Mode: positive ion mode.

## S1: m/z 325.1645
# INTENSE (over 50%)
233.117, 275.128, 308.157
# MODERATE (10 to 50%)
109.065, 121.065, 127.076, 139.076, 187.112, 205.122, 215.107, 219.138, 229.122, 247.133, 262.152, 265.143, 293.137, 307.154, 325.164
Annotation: Likely formula C17H24O6 ([M+H]+, ion C17H25O6+). (p = 0.84). It comes off at 409 s.
Peak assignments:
  325.164 precursor
  307.154 C17H23O5+ (H2O lost)
  275.128 C16H19O4+ (CH6O2 lost)
  265.143 C15H21O4+ (C2H4O2 lost)
  247.133 C15H19O3+ (C2H6O3 lost)
  233.117 C14H17O3+ (C3H8O3 lost)
  229.122 C15H17O2+ (C2H8O4 lost)
  219.138 C14H19O2+
  215.107 C14H15O2+
  205.122 C13H17O2+
  187.112 C13H15O+
  139.076 C8H11O2+
  127.076 C7H11O2+
  121.065 C8H9O+
  109.065 C7H9O+

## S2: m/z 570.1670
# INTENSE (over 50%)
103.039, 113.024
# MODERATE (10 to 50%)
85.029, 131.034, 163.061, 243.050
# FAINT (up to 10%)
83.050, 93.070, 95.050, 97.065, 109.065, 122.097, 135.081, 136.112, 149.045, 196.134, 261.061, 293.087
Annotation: Likely formula C21H28O17 ([M+NH4]+, ion C21H32NO17+). (p = 0.89). It comes off at 417 s.
Peak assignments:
  293.087 C11H17O9+
  243.050 C10H11O7+
  196.134 C11H18NO2+
  163.061 C6H11O5+
  149.045 C5H9O5+
  135.081 C9H11O+
  131.034 C5H7O4+
  113.024 C5H5O3+
  109.065 C7H9O+
  103.039 C4H7O3+
  85.029 C4H5O2+

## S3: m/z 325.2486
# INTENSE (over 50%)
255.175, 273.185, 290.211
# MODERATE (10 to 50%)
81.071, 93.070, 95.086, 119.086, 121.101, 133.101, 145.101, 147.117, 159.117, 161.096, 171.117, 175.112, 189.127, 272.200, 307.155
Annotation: Tentative composition C18H33N2O3+. This spectrum alone may not be enough to confirm it. (p = 0.66). It comes off at 418 s.
Peak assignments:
  290.211 C18H28NO2+ (H2O + NH3 lost)
  175.112 C12H15O+
  171.117 C13H15+
  161.096 C11H13O+
  159.117 C12H15+
  147.117 C11H15+
  145.101 C11H13+
  121.101 C9H13+
  119.086 C9H11+
  95.086 C7H11+
  93.070 C7H9+
  81.071 C6H9+

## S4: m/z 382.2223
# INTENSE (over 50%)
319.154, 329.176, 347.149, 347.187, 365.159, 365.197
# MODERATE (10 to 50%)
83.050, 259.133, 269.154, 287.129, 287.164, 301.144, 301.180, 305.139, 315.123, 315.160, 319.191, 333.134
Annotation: Likely formula C20H28O6 ([M+NH4]+, ion C20H32NO6+). (p = 0.97). It comes off at 424 s.
Peak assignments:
  365.197 C20H29O6+ (NH3 lost)
  347.187 C20H27O5+ (H2O + NH3 lost)
  329.176 C20H25O4+ (2 H2O + NH3 lost)
  319.191 C19H27O4+ (CH5NO2 lost)
  319.154 C18H23O5+ (C2H9NO lost)
  315.160 C19H23O4+ (CH9NO2 lost)
  305.139 C17H21O5+ (C3H11NO lost)
  301.180 C19H25O3+ (CH7NO3 lost)
  301.144 C18H21O4+ (C2H11NO2 lost)
  287.164 C18H23O3+ (C2H9NO3 lost)
  287.129 C17H19O4+ (C3H13NO2 lost)
  269.154 C18H21O2+
  83.050 C5H7O+

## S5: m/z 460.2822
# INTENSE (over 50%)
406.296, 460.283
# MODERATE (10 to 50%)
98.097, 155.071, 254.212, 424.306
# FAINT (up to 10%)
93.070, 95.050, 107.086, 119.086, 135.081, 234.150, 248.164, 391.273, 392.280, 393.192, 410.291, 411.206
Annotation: Mass differences fit HCl to 424.306. Small ions: 155.071 C8H11O3+, 107.086 C8H11+, 98.097 C6H12N+. It comes off at 425 s.

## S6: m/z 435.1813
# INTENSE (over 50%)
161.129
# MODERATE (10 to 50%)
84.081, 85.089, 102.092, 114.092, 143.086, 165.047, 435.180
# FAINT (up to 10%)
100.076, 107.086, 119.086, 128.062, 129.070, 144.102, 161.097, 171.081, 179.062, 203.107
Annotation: Small ions: 161.129 C7H17N2O2+, 144.102 C7H14NO2+, 143.086 C11H11+, 129.070 C10H9+, 114.092 C6H12NO+, 102.092 C5H12NO+, 84.081 C5H10N+. Possible markers: 84.081 (lysine or pipecolate immonium). It comes off at 428 s.

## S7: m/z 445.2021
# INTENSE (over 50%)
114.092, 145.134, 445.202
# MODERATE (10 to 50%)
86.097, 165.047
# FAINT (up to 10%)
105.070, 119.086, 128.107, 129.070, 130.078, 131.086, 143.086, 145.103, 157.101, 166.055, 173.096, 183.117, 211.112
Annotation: Small ions: 145.134 C7H17N2O+, 131.086 C10H11+, 129.070 C10H9+, 128.107 C7H14NO+, 114.092 C6H12NO+, 86.097 C5H12N+. Possible markers: 86.097 (leucine or isoleucine immonium). It comes off at 438 s.

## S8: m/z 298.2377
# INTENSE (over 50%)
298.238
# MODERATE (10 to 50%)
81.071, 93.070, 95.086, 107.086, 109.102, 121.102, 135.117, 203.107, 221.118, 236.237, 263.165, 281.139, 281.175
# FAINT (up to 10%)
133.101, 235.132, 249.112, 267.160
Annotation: Tentative composition C17H32NO3+. (p = 0.56). It comes off at 439 s.
Peak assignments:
  298.238 precursor
  236.237 C16H30N+ (CH2O3 lost)
  135.117 C10H15+
  121.102 C9H13+
  109.102 C8H13+
  107.086 C8H11+
  95.086 C7H11+
  93.070 C7H9+
  81.071 C6H9+

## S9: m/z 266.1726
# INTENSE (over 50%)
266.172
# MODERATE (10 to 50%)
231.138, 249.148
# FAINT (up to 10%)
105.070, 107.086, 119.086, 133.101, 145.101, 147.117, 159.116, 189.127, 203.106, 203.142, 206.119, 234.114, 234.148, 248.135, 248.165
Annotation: Composition C13H25NNaO3+; not identified further. Another ion of the same compound would help confirm this. It comes off at 444 s.

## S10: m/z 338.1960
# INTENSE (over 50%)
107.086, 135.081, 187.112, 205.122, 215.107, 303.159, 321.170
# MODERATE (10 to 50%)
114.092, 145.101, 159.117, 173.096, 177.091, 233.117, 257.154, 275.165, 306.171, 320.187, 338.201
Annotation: Composition C18H28NO5+; not identified further. (p = 0.99). It comes off at 452 s.
Peak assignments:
  338.201 precursor
  321.170 C18H25O5+ (NH3 lost)
  320.187 C18H26NO4+ (H2O lost)
  306.171 C17H24NO4+ (CH4O lost)
  303.159 C18H23O4+ (H2O + NH3 lost)
  275.165 C17H23O3+ (CH5NO2 lost)
  257.154 C17H21O2+ (CH7NO3 lost)
  233.117 C14H17O3+
  205.122 C13H17O2+
  187.112 C13H15O+
  177.091 C11H13O2+
  173.096 C12H13O+
  159.117 C12H15+
  145.101 C11H13+
  135.081 C9H11O+
  114.092 C6H12NO+
  107.086 C8H11+

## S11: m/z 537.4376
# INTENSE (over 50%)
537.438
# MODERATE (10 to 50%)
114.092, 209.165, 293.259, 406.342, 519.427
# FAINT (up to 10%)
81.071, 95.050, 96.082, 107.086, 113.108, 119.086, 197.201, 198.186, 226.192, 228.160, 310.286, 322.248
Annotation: Candidate ion formulas, none certain: C30H57N4O4+, score 0.40. Small ions: 119.086 C9H11+, 114.092 C6H12NO+, 113.108 C6H13N2+, 107.086 C8H11+, 96.082 C6H10N+, 95.050 C6H7O+. It comes off at 458 s.

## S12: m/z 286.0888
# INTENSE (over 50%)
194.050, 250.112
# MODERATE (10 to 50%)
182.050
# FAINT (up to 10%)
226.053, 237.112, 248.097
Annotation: Likely formula C11H16ClN5S ([M+H]+, ion C11H17ClN5S+). (p = 0.74). It comes off at 460 s.
Peak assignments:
  250.112 C11H16N5S+ (HCl lost)
  194.050 C7H8N5S+ (C4H9Cl lost)
  182.050 C6H8N5S+

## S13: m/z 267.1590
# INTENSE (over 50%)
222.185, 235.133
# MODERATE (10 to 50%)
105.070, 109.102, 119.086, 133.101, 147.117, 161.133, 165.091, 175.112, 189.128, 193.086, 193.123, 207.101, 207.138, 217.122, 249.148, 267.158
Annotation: Composition C15H23O4+; not identified further. (p = 1.00). It comes off at 471 s.
Peak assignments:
  267.158 precursor
  249.148 C15H21O3+ (H2O lost)
  235.133 C14H19O3+ (CH4O lost)
  217.122 C14H17O2+ (CH6O2 lost)
  207.138 C13H19O2+ (C2H4O2 lost)
  207.101 C12H15O3+ (C3H8O lost)
  193.123 C12H17O2+ (C3H6O2 lost)
  193.086 C11H13O3+ (C4H10O lost)
  189.128 C13H17O+ (C2H6O3 lost)
  175.112 C12H15O+ (C3H8O3 lost)
  165.091 C10H13O2+
  161.133 C12H17+
  147.117 C11H15+
  119.086 C9H11+
  109.102 C8H13+
  105.070 C8H9+

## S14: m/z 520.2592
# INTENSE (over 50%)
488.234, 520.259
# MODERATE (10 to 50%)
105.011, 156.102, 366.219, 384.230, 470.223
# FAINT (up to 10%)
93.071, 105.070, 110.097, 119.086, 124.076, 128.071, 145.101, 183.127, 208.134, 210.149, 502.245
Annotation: Tentative composition C26H44Cl2NO5+. (p = 0.67). It comes off at 481 s.
Peak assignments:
  520.259 precursor
  488.234 C25H40Cl2NO4+ (CH4O lost)
  470.223 C25H38Cl2NO3+ (CH6O2 lost)
  384.230 C21H35ClNO3+
  210.149 C12H20NO2+
  208.134 C12H18NO2+
  156.102 C8H14NO2+
  145.101 C11H13+
  128.071 C6H10NO2+
  124.076 C7H10NO+
  119.086 C9H11+
  110.097 C7H12N+
  105.070 C8H9+
  105.011 C4H6ClO+
  93.071 C7H9+

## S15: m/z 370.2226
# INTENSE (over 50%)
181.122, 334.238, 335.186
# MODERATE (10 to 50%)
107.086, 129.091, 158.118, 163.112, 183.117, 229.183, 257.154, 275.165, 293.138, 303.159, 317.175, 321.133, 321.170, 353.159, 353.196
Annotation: Composition C19H32NO6+; not identified further. (p = 1.00). It comes off at 486 s.
Peak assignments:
  353.196 C19H29O6+ (NH3 lost)
  335.186 C19H27O5+ (H2O + NH3 lost)
  321.170 C18H25O5+ (CH7NO lost)
  317.175 C19H25O4+ (2 H2O + NH3 lost)
  303.159 C18H23O4+ (CH9NO2 lost)
  293.138 C16H21O5+ (C3H11NO lost)
  275.165 C17H23O3+ (C2H9NO3 lost)
  257.154 C17H21O2+
  229.183 C16H23N+•
  183.117 C14H15+
  181.122 C11H17O2+
  163.112 C11H15O+
  158.118 C8H16NO2+
  129.091 C7H13O2+
  107.086 C8H11+

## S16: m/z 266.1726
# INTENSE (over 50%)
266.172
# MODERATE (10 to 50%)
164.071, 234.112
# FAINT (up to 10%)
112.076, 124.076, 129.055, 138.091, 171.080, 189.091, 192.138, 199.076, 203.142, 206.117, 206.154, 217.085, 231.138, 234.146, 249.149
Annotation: Composition C13H25NNaO3+; not identified further. Another ion of the same compound would help confirm this. It comes off at 499 s.

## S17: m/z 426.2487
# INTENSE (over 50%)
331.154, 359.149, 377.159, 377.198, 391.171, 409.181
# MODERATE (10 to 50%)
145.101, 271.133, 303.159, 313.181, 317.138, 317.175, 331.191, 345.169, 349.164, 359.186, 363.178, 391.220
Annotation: Likely formula C22H32O7 ([M+NH4]+, ion C22H36NO7+). (p = 0.97). It comes off at 511 s.
Peak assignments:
  377.198 C21H29O6+ (CH7NO lost)
  359.186 C21H27O5+ (CH9NO2 lost)
  349.164 C19H25O6+ (C3H11NO lost)
  331.191 C20H27O4+ (C2H9NO3 lost)
  331.154 C19H23O5+ (C3H13NO2 lost)
  317.175 C19H25O4+
  313.181 C20H25O3+
  145.101 C11H13+

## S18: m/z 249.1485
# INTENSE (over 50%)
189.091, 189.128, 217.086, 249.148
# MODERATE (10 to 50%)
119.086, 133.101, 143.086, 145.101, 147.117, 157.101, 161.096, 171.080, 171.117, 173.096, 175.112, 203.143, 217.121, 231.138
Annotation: Composition C15H21O3+; not identified further. (p = 1.00). It comes off at 513 s.
Peak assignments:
  249.148 precursor
  231.138 C15H19O2+ (H2O lost)
  203.143 C14H19O+ (CH2O2 lost)
  189.128 C13H17O+ (C2H4O2 lost)
  189.091 C12H13O2+ (C3H8O lost)
  175.112 C12H15O+ (C3H6O2 lost)
  173.096 C12H13O+ (C3H8O2 lost)
  171.117 C13H15+ (C2H6O3 lost)
  171.080 C12H11O+ (C3H10O2 lost)
  161.096 C11H13O+ (C4H8O2 lost)
  157.101 C12H13+ (C3H8O3 lost)
  147.117 C11H15+
  145.101 C11H13+
  143.086 C11H11+
  119.086 C9H11+

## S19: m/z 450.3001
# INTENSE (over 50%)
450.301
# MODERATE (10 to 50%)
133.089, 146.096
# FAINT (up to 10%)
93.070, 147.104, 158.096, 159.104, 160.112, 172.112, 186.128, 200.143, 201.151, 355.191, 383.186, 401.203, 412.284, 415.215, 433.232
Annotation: Tentative composition C29H40NO3+. (p = 0.82). It comes off at 519 s.
Peak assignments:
  450.301 precursor
  200.143 C14H18N+
  186.128 C13H16N+
  172.112 C12H14N+
  160.112 C11H14N+
  158.096 C11H12N+
  147.104 C10H13N+•
  146.096 C10H12N+
Chance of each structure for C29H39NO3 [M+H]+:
  Onapristone, CN(C)c1ccc(C2CC3(C)C(CCC3(O)CCCO)C3CCC4=CC(=O)CCC4=C23)cc1 (0.13)
  none of these (0.87)

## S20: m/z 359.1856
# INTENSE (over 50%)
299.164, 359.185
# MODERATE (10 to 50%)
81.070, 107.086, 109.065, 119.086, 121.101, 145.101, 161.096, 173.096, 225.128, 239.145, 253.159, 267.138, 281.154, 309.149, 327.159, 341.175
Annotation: Composition C21H27O5+; not identified further. (p = 1.00). It comes off at 535 s.
Peak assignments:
  359.185 precursor
  341.175 C21H25O4+ (H2O lost)
  309.149 C20H21O3+ (CH6O2 lost)
  281.154 C19H21O2+ (C2H6O3 lost)
  267.138 C18H19O2+ (C3H8O3 lost)
  253.159 C18H21O+
  239.145 C17H19O+
  225.128 C16H17O+
  173.096 C12H13O+
  161.096 C11H13O+
  145.101 C11H13+
  121.101 C9H13+
  119.086 C9H11+
  109.065 C7H9O+
  107.086 C8H11+
  81.070 C6H9+
Chance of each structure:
  picrasin B, COC1=C(C)C2CC(=O)OC3CC4C(C)CC(O)C(=O)C4(C)C(C1=O)C32C as [M+H-H2O]+ (0.06)
  C=C(C)C1CCC2=CC(CC(C)=CC(=O)C=C(C)C(=O)C1OC)OC2=O as [M+H]+ (0.04)
  none of these (0.90)

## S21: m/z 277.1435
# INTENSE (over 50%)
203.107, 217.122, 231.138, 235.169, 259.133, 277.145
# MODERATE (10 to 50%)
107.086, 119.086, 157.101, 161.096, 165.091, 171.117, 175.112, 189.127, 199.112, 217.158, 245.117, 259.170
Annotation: Composition C16H21O4+; not identified further. (p = 1.00). It comes off at 544 s.
Peak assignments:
  277.145 precursor
  259.133 C16H19O3+ (H2O lost)
  231.138 C15H19O2+ (CH2O2 lost)
  217.122 C14H17O2+ (C2H4O2 lost)
  203.107 C13H15O2+ (C3H6O2 lost)
  199.112 C14H15O+ (C2H6O3 lost)
  189.127 C13H17O+ (C3H4O3 lost)
  175.112 C12H15O+
  171.117 C13H15+
  165.091 C10H13O2+
  161.096 C11H13O+
  157.101 C12H13+
  119.086 C9H11+
  107.086 C8H11+

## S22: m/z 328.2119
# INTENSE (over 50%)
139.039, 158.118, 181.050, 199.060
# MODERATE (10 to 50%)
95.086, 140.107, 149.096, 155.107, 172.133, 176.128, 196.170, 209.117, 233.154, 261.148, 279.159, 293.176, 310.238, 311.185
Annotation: Composition C17H30NO5+; not identified further. A better scan would help confirm this. (p = 0.96). It comes off at 552 s.
Peak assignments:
  293.176 C17H25O4+ (H2O + NH3 lost)
  279.159 C16H23O4+ (CH7NO lost)
  233.154 C15H21O2+ (C2H9NO3 lost)
  209.117 C12H17O3+
  199.060 C9H11O5+
  196.170 C12H22NO+
  176.128 C8H18NO3+
  172.133 C9H18NO2+
  158.118 C8H16NO2+
  155.107 C9H15O2+
  149.096 C10H13O+
  140.107 C8H14NO+
  139.039 C7H7O3+
  95.086 C7H11+
Chance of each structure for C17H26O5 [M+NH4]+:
  Botrydial, CC(=O)OC1CC(C)C(C=O)C2(O)C1C(C)(C)CC2(C)C=O (0.21)
  CC(=O)OC1C(C2(C)CO2)CCC2(C)C(=O)CCC(C)(O)C12 (0.05)
  CC(=O)OC1CCC2(C)C3C(=O)OCC3C(O)CC2C1(C)C (0.04)
  10-Oxo-dihydrobotrydial, CC(=O)OC1CC(C)C2C(=O)OCC3(C)CC(C)(C)C1C23O (0.03)
  none of these (0.67)

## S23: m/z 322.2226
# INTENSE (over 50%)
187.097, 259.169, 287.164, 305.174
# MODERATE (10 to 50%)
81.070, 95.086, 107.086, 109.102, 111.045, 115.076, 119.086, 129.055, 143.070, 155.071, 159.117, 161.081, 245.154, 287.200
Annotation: Likely formula C15H28O6 ([M+NH4]+, ion C15H32NO6+). (p = 0.97). It comes off at 561 s.
Peak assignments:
  161.081 C7H13O4+
  159.117 C12H15+
  155.071 C8H11O3+
  143.070 C7H11O3+
  129.055 C6H9O3+
  119.086 C9H11+
  115.076 C6H11O2+
  111.045 C6H7O2+
  109.102 C8H13+
  107.086 C8H11+
  95.086 C7H11+
  81.070 C6H9+

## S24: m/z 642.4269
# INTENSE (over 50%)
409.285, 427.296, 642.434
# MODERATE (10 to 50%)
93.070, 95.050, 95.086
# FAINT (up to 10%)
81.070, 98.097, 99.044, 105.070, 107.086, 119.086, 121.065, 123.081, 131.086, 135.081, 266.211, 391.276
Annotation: Candidate ion formulas, none certain: C40H56N3O4+, score 0.61. The first would be C40H55N3O4 as [M+H]+. Assuming C40H56N3O4+: fragments: 427.296 C26H39N2O3+, 409.285 C26H37N2O2+, 391.276 C26H35N2O+, 266.211 C16H28NO2+, 135.081 C9H11O+, 131.086 C10H11+, 123.081 C8H11O+, 121.065 C8H9O+, 119.086 C9H11+, 107.086 C8H11+, 105.070 C8H9+, 99.044 C5H7O2+, 98.097 C6H12N+, 95.086 C7H11+, 95.050 C6H7O+, 93.070 C7H9+, 81.070 C6H9+. It comes off at 570 s.

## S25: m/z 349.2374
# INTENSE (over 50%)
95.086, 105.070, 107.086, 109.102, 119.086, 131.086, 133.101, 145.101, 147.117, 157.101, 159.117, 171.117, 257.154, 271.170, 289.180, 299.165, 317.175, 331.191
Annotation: Likely formula C21H32O4 ([M+H]+, ion C21H33O4+). (p = 0.83). It comes off at 581 s.
Peak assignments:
  289.180 C18H25O3+ (C3H8O lost)
  271.170 C18H23O2+ (C3H10O2 lost)
  171.117 C13H15+
  159.117 C12H15+
  157.101 C12H13+
  147.117 C11H15+
  145.101 C11H13+
  131.086 C10H11+
  119.086 C9H11+
  109.102 C8H13+
  107.086 C8H11+
  105.070 C8H9+
  95.086 C7H11+

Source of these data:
Source given for the study: environmental samples
Instrument: Q Exactive
Material: seawater dissolved organic matter
Setting: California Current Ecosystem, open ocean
Extract: solid-phase extraction, PPL cartridge
Title: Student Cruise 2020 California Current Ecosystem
